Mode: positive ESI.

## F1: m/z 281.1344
90.9210 4
94.9296 4
100.0754 5 C5H10NO+ (loss of C5H11NO6)
130.0863 7 C6H12NO2+ (loss of C4H9NO5)
132.0655 36 C5H10NO3+ (loss of C5H11NO4)
148.0966 100 C6H14NO3+ (loss of C4H7NO4)
160.0604 50 C6H10NO4+ (loss of C4H11NO3)
278.0412 5
281.1340 70 C10H21N2O7+ precursor
Assignment: Ion formula probably C10H21N2O7+. Elutes at 0.3 min.
Structure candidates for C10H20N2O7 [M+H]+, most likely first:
- O=C(O)CC(NCCNC(CO)CCOO)C(=O)O, p=0.14
- something else, p=0.86

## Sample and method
Source given for the study: environmental samples
Mass spectrometer: Q Exactive
Sample: method: C18 reversed-phase, positive mode, Q Exactive DDA
Title: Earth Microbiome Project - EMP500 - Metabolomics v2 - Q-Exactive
